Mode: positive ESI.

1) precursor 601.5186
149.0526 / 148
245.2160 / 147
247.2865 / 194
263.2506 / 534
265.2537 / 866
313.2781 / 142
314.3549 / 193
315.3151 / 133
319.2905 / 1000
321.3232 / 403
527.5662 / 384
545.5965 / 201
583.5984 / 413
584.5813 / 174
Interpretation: Best ion formula, uncertain: C39H69O4+. A better scan would help confirm this. RT = 46.0 min

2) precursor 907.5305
282.9866 / 209
625.5856 / 111
647.5967 / 1000 = C42H79O4+
Interpretation: Ion C47H81NaO13P+, likely [M+Na]+ of C47H81O13P; structure open. Likely class: Glycerophospholipids. A better scan would help confirm this. RT = 45.5 min

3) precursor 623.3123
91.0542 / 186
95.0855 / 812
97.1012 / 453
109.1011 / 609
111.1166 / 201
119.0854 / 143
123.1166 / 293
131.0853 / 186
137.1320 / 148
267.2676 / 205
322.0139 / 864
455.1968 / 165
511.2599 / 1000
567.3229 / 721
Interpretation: By mass alone: 137.1320 C10H17+, 131.0853 C10H11+, 123.1166 C9H15+, 119.0854 C9H11+, 111.1166 C8H15+, 109.1011 C8H13+, 97.1012 C7H13+, 95.0855 C7H11+, 91.0542 C7H7+. Often a marker: 91.0542 (benzyl or tropylium); isomers are possible. RT = 45.9 min

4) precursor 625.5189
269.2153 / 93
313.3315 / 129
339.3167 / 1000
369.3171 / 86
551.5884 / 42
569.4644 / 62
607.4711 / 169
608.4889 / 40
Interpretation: Ion formula C41H69O4+; adduct and structure open. A better scan would help confirm this. Much of the strong signal is not assigned to this ion. RT = 45.3 min

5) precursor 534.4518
97.1012 / 382 = C7H13+
106.8982 / 341
109.1003 / 622 = C8H13+
123.0803 / 638 = C8H11O+
123.1168 / 795 = C9H15+
167.8718 / 431
171.1378 / 535 = C10H19O2+
172.1631 / 301
255.2307 / 1000 = C16H31O2+
268.1746 / 323
362.3346 / 354
513.0720 / 387
516.4769 / 508
530.3745 / 382
Interpretation: Best ion formula, uncertain: C33H60NO4+. RT = 45.4 min

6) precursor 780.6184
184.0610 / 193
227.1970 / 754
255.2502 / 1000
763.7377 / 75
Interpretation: Ion formula C42H86NO11+; adduct and structure open. A better scan would help confirm this. Much of the strong signal is not assigned to this ion. RT = 46.2 min

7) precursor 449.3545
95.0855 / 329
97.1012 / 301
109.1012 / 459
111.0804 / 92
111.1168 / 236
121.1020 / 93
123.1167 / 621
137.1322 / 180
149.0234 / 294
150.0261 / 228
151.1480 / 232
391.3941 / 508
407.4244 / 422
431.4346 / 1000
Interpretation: By mass alone: 151.1480 C11H19+, 137.1322 C10H17+, 123.1167 C9H15+, 121.1020 C9H13+, 111.1168 C8H15+, 109.1012 C8H13+, 97.1012 C7H13+, 95.0855 C7H11+. RT = 45.9 min

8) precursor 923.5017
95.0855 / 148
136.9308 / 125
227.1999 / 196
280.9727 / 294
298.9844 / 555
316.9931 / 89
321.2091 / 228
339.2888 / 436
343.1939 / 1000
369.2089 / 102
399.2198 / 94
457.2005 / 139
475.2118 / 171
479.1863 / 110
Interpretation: By mass alone: 95.0855 C7H11+. RT = 46.0 min

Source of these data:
Sample origin: Homo sapiens
Instrument: LTQ Orbitrap Velos
Material: primary lung fibroblasts
Time: 48 h
Method: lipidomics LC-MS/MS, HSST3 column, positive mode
Treatment: icMERS-CoV infection
Study: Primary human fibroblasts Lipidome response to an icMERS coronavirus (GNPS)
